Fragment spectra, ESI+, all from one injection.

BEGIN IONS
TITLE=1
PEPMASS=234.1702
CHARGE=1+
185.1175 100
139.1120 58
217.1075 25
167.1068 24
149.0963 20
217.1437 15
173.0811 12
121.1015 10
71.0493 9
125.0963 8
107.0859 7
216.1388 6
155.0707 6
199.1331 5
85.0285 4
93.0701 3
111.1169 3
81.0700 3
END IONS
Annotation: [M+NH4]+ of C11H20O4; probably 10-Methoxy-10-oxodecanoic acid, COC(=O)CCCCCCCCC(=O)O or a near isomer. Likely class: Fatty Acyls. Estimated probability 0.80. Retention time: 14.9 min.
Peak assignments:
71.0493 C4H7O+
85.0285 C4H5O2+
107.0859 C8H11+
125.0963 C8H13O+
139.1120 C9H15O+
149.0963 C10H13O+
167.1068 C10H15O2+
185.1175 C10H17O3+
199.1331 C11H19O3+
217.1437 C11H21O4+
Possible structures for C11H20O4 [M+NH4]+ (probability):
40% 10-Methoxy-10-oxodecanoic acid, COC(=O)CCCCCCCCC(=O)O
4% Undecanedioic acid, O=C(O)CCCCCCCCCC(=O)O
56% other

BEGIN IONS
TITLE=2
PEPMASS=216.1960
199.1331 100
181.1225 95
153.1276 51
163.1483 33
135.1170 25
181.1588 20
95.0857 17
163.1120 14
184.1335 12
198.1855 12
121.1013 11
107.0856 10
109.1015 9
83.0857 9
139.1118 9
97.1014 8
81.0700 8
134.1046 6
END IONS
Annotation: Likely formula C12H22O2 ([M+NH4]+, ion C12H26NO2+). Much of the strong signal is not assigned to this ion. Retention time: 14.9 min.

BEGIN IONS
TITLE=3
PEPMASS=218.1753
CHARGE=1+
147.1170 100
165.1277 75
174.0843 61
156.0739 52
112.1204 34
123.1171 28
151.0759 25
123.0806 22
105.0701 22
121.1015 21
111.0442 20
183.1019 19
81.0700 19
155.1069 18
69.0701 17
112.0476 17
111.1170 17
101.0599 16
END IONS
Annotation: Likely formula C11H20O3 ([M+NH4]+, ion C11H24NO3+). Estimated probability 0.85. Retention time: 14.9 min.
Peak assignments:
69.0701 C5H9+
81.0700 C6H9+
101.0599 C5H9O2+
105.0701 C8H9+
111.0442 C6H7O2+
111.1170 C8H15+
123.0806 C8H11O+
123.1171 C9H15+
147.1170 C11H15+
155.1069 C9H15O2+
165.1277 C11H17O+

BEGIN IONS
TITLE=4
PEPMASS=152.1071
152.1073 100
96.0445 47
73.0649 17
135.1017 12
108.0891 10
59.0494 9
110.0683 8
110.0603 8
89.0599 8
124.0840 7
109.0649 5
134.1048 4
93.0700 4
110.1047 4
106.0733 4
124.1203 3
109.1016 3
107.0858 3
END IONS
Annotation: Likely formula C9H13NO ([M+H]+, ion C9H14NO+). Estimated probability 0.76. Retention time: 15.0 min.
Peak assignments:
59.0494 C3H7O+
73.0649 C4H9O+
93.0700 C7H9+
96.0445 C5H6NO+
107.0858 C8H11+
109.0649 C7H9O+
109.1016 C8H13+
110.0603 C6H8NO+
152.1073 C9H14NO+ (precursor)

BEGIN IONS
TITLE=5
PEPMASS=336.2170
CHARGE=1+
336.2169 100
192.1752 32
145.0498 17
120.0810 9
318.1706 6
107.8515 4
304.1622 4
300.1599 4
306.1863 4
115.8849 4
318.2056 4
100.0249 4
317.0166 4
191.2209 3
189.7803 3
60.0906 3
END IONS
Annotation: Likely formula C19H29NO4 ([M+H]+, ion C19H30NO4+). Estimated probability 0.72. Retention time: 15.1 min.
Peak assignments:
120.0810 C8H10N+
145.0498 C6H9O4+
192.1752 C13H22N+
336.2169 C19H30NO4+ (precursor)

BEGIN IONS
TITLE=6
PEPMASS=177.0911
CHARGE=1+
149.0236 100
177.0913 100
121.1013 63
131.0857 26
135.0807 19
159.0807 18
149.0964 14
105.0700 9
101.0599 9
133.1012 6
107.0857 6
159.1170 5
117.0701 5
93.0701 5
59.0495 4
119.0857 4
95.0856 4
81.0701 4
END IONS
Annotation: Composition C11H13O2+; not identified further. Estimated probability 0.90. Retention time: 15.1 min.
Peak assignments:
59.0495 C3H7O+
93.0701 C7H9+
101.0599 C5H9O2+
105.0700 C8H9+
107.0857 C8H11+
117.0701 C9H9+
119.0857 C9H11+
131.0857 C10H11+
133.1012 C10H13+
135.0807 C9H11O+
149.0964 C10H13O+
159.0807 C11H11O+
177.0913 C11H13O2+ (precursor)

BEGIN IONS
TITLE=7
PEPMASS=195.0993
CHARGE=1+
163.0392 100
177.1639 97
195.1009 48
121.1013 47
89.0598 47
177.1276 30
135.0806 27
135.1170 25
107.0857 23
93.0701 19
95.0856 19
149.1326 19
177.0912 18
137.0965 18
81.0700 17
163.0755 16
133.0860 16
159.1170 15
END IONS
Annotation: Composition C9H16NaO3+; not identified further. This ion alone may not settle the call. Retention time: 15.2 min.

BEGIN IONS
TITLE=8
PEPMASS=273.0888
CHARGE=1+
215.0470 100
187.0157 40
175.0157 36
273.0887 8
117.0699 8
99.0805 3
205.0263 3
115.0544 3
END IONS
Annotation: Tentative composition C12H18O5P+. Estimated probability 0.78. Retention time: 15.3 min.
Peak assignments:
117.0699 C9H9+
175.0157 C6H8O4P+
187.0157 C7H8O4P+
215.0470 C9H12O4P+
273.0887 C12H18O5P+ (precursor)

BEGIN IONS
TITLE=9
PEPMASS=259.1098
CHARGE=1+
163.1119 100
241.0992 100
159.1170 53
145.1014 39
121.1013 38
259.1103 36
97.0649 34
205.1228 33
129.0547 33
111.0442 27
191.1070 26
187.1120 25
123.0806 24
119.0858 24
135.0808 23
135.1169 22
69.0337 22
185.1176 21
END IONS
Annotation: Tentative composition C14H20KO2+. This ion alone may not settle the call. Estimated probability 0.66. Retention time: 15.3 min.
Peak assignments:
69.0337 C4H5O+
97.0649 C6H9O+
111.0442 C6H7O2+
119.0858 C9H11+
123.0806 C8H11O+
135.0808 C9H11O+
135.1169 C10H15+
145.1014 C11H13+
159.1170 C12H15+
163.1119 C11H15O+
187.1120 C13H15O+
191.1070 C12H15O2+
205.1228 C13H17O2+
241.0992 C14H18KO+
259.1103 C14H20KO2+ (precursor)

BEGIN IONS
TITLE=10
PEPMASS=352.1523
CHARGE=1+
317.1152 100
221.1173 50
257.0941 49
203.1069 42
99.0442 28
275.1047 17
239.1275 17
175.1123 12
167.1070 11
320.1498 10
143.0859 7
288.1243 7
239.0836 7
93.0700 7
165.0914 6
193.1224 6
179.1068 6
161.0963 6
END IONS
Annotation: Tentative composition C15H27ClNO6+. Estimated probability 0.82. Retention time: 15.3 min.
Peak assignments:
93.0700 C7H9+
99.0442 C5H7O2+
143.0859 C11H11+
161.0963 C11H13O+
165.0914 C10H13O2+
167.1070 C10H15O2+
175.1123 C12H15O+
179.1068 C11H15O2+
193.1224 C12H17O2+
203.1069 C13H15O2+
221.1173 C13H17O3+
239.0836 C13H16ClO2+
239.1275 C13H19O4+
257.0941 C13H18ClO3+
275.1047 C13H20ClO4+
317.1152 C15H22ClO5+

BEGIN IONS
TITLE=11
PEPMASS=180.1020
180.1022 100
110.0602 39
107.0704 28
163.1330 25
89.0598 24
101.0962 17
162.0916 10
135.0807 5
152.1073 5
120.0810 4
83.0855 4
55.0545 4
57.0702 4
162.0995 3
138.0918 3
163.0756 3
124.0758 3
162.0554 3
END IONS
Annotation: Likely formula C10H13NO2 ([M+H]+, ion C10H14NO2+). Estimated probability 0.83. Retention time: 15.4 min.
Peak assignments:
55.0545 C4H7+
57.0702 C4H9+
83.0855 C6H11+
110.0602 C6H8NO+
120.0810 C8H10N+
124.0758 C7H10NO+
135.0807 C9H11O+
138.0918 C8H12NO+
152.1073 C9H14NO+
162.0916 C10H12NO+
163.0756 C10H11O2+
180.1022 C10H14NO2+ (precursor)

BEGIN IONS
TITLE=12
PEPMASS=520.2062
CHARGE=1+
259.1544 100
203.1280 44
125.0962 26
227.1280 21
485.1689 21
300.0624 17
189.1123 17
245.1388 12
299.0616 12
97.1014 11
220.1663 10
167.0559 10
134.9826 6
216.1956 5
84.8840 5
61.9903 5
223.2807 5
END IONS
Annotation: Likely formula C19H34O13S ([M+NH4]+, ion C19H38NO13S+). Estimated probability 0.83. Retention time: 15.4 min.
Peak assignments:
97.1014 C7H13+
125.0962 C8H13O+
167.0559 C5H11O6+
189.1123 C9H17O4+
203.1280 C10H19O4+
216.1956 C12H26NO2+
227.1280 C12H19O4+
245.1388 C12H21O5+
259.1544 C13H23O5+
299.0616 C9H15O11+
485.1689 C19H33O12S+
Possible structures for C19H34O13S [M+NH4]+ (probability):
15% COC(=O)CCCCCCCC(=O)OCC(O)COC1OC(CS(=O)(=O)O)C(O)C(O)C1O (in silico)
3% COC(=O)CCCCCCCC(=O)OCC(CO)OC1OC(CS(=O)(=O)O)C(O)C(O)C1O (in silico)
82% other

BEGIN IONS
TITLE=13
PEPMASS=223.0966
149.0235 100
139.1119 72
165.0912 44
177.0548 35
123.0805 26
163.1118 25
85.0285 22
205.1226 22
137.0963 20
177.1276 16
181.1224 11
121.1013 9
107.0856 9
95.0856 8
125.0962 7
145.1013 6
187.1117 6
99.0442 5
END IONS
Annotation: [M+H]+ of C12H14O4, probably Diethyl phthalate, CCOC(=O)c1ccccc1C(=O)OCC. Estimated probability 0.77. Retention time: 15.4 min.
Peak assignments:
85.0285 C4H5O2+
95.0856 C7H11+
99.0442 C5H7O2+
107.0856 C8H11+
123.0805 C8H11O+
125.0962 C8H13O+
137.0963 C9H13O+
139.1119 C9H15O+
145.1013 C11H13+
149.0235 C8H5O3+
165.0912 C10H13O2+
177.0548 C10H9O3+
Possible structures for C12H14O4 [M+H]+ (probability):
77% Diethyl phthalate, CCOC(=O)c1ccccc1C(=O)OCC
6% 2,2-diethoxy-1-benzofuran-3-one, CCOC1(OCC)Oc2ccccc2C1=O
17% other

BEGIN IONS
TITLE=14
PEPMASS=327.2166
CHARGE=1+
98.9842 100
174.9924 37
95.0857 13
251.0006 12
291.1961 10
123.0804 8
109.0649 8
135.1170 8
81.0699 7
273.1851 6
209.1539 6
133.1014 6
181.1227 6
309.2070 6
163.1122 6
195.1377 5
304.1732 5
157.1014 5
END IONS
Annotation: Tentative composition C18H31O5+. The call may need more than this one scan. Much of the strong signal is not assigned to this ion. Retention time: 15.5 min.

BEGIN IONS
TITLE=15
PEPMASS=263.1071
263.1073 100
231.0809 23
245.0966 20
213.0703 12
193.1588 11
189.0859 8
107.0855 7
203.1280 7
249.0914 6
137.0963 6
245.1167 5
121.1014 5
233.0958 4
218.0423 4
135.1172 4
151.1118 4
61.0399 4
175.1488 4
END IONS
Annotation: Precursor loses H2O to 245.0966, CH2O to 233.0958, CH4O to 231.0809. Tentative formulas, best first: C18H15O2+ (60% of fragment height). Under C18H15O2+: assigned ions: 249.0914 C17H13O2+, 245.0966 C18H13O+, 233.0958 C17H13O+, 231.0809 C17H11O+, 213.0703 C17H9+. Retention time: 15.5 min.

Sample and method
Listed for the study as a whole: Synechococcus, environmental samples
Acquired on: Q Exactive HF
Preparation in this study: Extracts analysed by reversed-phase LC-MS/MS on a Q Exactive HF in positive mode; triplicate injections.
Method: positive mode LC-MS/MS, Q Exactive HF
Material: algae extract
Project: DOM Interlab-LCMS 2021 - Lab24
